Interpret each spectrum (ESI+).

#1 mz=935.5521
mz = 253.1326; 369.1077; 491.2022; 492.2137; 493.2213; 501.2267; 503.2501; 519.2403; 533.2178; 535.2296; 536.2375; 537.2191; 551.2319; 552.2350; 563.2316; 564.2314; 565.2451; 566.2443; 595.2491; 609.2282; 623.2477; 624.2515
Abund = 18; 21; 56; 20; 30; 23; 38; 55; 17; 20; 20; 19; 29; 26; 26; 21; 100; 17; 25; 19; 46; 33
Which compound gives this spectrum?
No formula scored well. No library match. It comes off at 9.5 min.

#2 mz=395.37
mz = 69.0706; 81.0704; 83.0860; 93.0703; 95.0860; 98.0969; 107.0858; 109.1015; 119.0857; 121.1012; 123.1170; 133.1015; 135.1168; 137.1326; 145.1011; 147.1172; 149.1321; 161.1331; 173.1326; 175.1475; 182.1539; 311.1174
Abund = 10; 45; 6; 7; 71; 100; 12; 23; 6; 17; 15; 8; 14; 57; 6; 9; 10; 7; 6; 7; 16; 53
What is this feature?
By mass alone: 137.1326 C10H17+, 119.0857 C9H11+, 109.1015 C8H13+, 107.0858 C8H11+, 98.0969 C6H12N+, 95.0860 C7H11+, 93.0703 C7H9+, 83.0860 C6H11+, 81.0704 C6H9+, 69.0706 C5H9+. No formula scored well. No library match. It comes off at 9.5 min.

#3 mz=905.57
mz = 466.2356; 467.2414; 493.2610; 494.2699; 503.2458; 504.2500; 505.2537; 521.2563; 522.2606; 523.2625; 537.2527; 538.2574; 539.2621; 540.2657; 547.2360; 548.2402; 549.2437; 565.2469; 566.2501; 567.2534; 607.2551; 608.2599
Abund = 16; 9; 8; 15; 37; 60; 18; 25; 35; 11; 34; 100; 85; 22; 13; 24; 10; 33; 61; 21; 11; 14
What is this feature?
[M+H]+ of C55H74N4O7; a weak lead is C=Cc1c(C)c2cc3nc(c4c5nc(cc6[nH]c(cc1[nH]2)c(C)c6CC)C(C)=C5C(=O)OC4(O)C(=O)OC)C(CCC(=O)OCC=C(C)CCCC(C)CCCC(C)CCCC(C)C)C3C or something close to it. Class: Tetrapyrroles and derivatives. The selected precursor is its M+2 isotope peak. It comes off at 9.5 min.

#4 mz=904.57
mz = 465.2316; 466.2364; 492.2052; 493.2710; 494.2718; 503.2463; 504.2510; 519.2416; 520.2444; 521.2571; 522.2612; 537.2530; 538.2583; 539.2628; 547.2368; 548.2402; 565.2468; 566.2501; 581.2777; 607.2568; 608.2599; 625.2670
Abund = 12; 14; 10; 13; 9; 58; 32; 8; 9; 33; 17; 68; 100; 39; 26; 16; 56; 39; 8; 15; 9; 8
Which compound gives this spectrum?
Ion formula probably C55H75N4O7+. Class: Tetrapyrroles and derivatives. The selected precursor is its M+1 isotope peak. It comes off at 9.6 min.

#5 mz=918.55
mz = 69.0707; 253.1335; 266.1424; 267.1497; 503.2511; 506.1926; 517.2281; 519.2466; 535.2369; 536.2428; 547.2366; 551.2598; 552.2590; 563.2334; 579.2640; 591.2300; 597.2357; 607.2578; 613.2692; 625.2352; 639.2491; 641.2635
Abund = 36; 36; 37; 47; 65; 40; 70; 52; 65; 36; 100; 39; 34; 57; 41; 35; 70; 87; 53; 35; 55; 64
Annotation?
Ion formula probably C55H73N4O8+. The selected precursor is its M+1 isotope peak. It comes off at 9.6 min.

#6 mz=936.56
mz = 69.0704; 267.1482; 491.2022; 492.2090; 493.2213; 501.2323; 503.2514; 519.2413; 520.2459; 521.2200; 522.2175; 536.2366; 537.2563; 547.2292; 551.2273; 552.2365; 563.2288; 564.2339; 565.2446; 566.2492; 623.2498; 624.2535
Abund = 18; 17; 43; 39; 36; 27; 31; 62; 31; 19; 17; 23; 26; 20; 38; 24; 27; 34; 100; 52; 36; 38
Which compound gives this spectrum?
Ion formula probably C55H75N4O9+. The selected precursor is its M+1 isotope peak. It comes off at 9.6 min.

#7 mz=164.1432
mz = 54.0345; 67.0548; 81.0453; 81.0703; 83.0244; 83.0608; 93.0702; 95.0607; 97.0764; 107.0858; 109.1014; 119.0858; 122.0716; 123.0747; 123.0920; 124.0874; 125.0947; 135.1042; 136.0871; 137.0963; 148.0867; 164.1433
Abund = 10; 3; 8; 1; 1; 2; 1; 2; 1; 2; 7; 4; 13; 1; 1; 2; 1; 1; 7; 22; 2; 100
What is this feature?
By mass alone: 119.0858 C9H11+, 109.1014 C8H13+, 107.0858 C8H11+, 93.0702 C7H9+, 81.0703 C6H9+, 67.0548 C5H7+, 54.0345 C3H4N+. No formula scored well. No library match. It comes off at 9.6 min.

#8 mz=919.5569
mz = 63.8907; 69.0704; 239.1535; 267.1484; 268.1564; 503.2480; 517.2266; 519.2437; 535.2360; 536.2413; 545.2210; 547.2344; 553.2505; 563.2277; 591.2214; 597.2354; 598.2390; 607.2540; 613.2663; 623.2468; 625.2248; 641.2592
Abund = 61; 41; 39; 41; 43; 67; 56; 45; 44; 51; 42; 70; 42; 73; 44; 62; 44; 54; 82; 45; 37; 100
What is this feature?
By mass alone: 69.0704 C5H9+. No formula scored well. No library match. It comes off at 9.6 min.

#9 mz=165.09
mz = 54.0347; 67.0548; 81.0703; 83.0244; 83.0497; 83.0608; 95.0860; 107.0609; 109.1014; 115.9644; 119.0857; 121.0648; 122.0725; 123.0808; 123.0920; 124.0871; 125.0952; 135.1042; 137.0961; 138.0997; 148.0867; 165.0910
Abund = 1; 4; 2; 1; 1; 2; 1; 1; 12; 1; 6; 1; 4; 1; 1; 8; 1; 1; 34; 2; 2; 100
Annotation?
By mass alone: 137.0961 C9H13O+, 124.0871 C6H10N3+, 119.0857 C9H11+, 109.1014 C8H13+, 67.0548 C5H7+. No formula scored well. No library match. It comes off at 9.6 min.

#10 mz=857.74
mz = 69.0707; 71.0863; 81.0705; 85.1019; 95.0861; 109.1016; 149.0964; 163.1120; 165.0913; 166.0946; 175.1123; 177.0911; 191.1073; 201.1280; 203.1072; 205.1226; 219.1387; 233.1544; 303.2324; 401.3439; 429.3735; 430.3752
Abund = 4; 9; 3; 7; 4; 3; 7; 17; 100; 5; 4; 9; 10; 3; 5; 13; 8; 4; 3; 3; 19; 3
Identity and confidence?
By mass alone: 163.1120 C11H15O+, 149.0964 C10H13O+, 85.1019 C6H13+, 71.0863 C5H11+. No formula scored well. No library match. It comes off at 9.6 min.

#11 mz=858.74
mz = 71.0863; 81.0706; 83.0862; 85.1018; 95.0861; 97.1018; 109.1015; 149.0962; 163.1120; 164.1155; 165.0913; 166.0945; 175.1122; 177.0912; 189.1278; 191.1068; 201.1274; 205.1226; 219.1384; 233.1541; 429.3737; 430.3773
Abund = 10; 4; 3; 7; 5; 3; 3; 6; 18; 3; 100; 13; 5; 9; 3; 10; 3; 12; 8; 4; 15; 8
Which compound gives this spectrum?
By mass alone: 163.1120 C11H15O+, 149.0962 C10H13O+, 95.0861 C7H11+, 85.1018 C6H13+, 71.0863 C5H11+. No formula scored well. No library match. It comes off at 9.6 min.

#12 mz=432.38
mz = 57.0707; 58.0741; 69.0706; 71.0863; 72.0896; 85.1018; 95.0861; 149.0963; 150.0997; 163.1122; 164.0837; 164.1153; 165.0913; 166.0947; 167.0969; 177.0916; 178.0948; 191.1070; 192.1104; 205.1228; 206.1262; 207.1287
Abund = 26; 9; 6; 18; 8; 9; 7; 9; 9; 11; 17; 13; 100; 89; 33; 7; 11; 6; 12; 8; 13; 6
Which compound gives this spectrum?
By mass alone: 163.1122 C11H15O+, 149.0963 C10H13O+, 95.0861 C7H11+, 85.1018 C6H13+, 71.0863 C5H11+, 69.0706 C5H9+. No formula scored well. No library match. It comes off at 9.6 min.

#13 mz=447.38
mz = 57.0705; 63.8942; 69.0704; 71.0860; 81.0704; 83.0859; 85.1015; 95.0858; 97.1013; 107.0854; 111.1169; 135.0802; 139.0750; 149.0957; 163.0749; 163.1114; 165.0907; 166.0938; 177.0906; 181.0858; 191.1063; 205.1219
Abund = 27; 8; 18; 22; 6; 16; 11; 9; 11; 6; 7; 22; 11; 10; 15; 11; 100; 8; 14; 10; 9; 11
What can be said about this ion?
By mass alone: 111.1169 C8H15+, 107.0854 C8H11+, 97.1013 C7H13+, 95.0858 C7H11+, 85.1015 C6H13+, 83.0859 C6H11+, 81.0704 C6H9+, 71.0860 C5H11+, 69.0704 C5H9+, 57.0705 C4H9+. No formula scored well. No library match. It comes off at 9.6 min.

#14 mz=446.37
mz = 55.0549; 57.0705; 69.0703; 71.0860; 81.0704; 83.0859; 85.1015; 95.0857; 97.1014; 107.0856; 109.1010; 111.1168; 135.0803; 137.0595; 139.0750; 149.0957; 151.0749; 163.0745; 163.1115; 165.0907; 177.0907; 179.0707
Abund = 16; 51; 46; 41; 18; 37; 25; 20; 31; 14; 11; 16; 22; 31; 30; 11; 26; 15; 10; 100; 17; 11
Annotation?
Ion formula probably C29H49O3+. The selected precursor is its M+1 isotope peak. It comes off at 9.6 min.

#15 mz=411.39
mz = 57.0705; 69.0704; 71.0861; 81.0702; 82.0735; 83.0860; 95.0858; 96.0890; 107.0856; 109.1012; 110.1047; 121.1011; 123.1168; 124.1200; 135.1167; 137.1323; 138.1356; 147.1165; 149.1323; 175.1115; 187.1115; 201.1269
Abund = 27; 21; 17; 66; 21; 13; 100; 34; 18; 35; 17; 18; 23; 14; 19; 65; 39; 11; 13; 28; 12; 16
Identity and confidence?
Ion formula probably C30H49+. The selected precursor is its M+2 isotope peak. It comes off at 9.6 min.

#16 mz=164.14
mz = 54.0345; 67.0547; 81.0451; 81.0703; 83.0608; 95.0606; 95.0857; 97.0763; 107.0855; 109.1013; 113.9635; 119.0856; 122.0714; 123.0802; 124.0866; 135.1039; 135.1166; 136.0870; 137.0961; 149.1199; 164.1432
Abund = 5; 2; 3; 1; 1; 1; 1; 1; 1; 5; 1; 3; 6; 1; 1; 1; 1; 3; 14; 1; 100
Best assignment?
No formula scored well. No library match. It comes off at 9.7 min.

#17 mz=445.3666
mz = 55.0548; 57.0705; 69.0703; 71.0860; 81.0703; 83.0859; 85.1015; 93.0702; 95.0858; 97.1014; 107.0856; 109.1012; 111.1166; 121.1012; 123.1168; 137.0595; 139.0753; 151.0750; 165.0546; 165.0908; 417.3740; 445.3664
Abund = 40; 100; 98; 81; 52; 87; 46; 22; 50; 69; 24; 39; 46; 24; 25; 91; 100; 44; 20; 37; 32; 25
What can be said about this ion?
By mass alone: 111.1166 C8H15+, 109.1012 C8H13+, 107.0856 C8H11+, 97.1014 C7H13+, 95.0858 C7H11+, 93.0702 C7H9+, 85.1015 C6H13+, 83.0859 C6H11+, 81.0703 C6H9+, 71.0860 C5H11+, 69.0703 C5H9+, 57.0705 C4H9+, 55.0548 C4H7+. No formula scored well. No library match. It comes off at 9.7 min.

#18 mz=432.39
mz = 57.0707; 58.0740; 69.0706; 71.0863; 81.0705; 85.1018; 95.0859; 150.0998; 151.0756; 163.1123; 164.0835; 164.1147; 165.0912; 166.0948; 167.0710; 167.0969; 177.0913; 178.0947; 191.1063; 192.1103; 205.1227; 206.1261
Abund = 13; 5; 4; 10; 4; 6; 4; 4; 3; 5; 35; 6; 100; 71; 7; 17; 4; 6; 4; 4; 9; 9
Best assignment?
By mass alone: 167.0710 C9H11O3+, 85.1018 C6H13+, 71.0863 C5H11+. No formula scored well. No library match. It comes off at 9.7 min.

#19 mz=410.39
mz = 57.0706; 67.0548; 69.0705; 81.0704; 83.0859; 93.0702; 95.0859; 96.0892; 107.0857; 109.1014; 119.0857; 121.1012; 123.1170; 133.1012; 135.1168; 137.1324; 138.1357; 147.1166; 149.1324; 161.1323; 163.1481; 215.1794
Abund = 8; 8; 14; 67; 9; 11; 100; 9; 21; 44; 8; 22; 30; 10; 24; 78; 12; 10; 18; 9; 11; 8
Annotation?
By mass alone: 137.1324 C10H17+, 119.0857 C9H11+, 109.1014 C8H13+, 107.0857 C8H11+, 95.0859 C7H11+, 93.0702 C7H9+, 83.0859 C6H11+, 81.0704 C6H9+, 69.0705 C5H9+, 67.0548 C5H7+, 57.0706 C4H9+. No formula scored well. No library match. It comes off at 9.7 min.

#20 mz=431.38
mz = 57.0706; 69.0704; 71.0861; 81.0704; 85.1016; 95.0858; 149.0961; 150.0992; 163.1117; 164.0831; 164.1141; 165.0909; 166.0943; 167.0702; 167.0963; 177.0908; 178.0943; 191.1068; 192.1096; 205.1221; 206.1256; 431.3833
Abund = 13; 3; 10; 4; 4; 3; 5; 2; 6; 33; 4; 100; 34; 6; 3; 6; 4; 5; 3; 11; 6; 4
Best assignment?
By mass alone: 163.1117 C11H15O+, 71.0861 C5H11+, 57.0706 C4H9+. No formula scored well. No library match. It comes off at 9.7 min.

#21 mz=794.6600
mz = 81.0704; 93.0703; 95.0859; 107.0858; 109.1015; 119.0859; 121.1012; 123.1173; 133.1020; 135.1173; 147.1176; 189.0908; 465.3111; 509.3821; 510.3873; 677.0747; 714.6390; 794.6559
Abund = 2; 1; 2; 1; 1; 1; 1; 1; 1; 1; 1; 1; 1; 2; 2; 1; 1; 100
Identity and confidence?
By mass alone: 119.0859 C9H11+, 109.1015 C8H13+, 107.0858 C8H11+, 95.0859 C7H11+, 93.0703 C7H9+, 81.0704 C6H9+. No formula scored well. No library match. It comes off at 9.7 min.

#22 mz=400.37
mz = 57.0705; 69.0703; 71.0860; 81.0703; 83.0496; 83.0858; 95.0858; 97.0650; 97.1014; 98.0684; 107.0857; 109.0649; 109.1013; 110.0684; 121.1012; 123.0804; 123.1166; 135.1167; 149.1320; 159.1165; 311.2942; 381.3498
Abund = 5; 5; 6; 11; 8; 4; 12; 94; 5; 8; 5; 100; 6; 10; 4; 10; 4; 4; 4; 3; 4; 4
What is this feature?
By mass alone: 123.0804 C8H11O+, 109.1013 C8H13+, 109.0649 C7H9O+, 97.0650 C6H9O+, 95.0858 C7H11+, 83.0496 C5H7O+, 81.0703 C6H9+, 71.0860 C5H11+, 69.0703 C5H9+, 57.0705 C4H9+. No formula scored well. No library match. It comes off at 9.7 min.

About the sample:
Species: Euphorbiaceae
Mass spectrometer: Q-Exactive Plus
Preparation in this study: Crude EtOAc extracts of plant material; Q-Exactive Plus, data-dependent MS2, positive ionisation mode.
Run details: material: plant crude extract; extract: ethyl acetate; setting: New Caledonia; method: Q-Exactive Plus, ddMS2, positive mode
Project: New Caledonian Euphorbiaceae part1
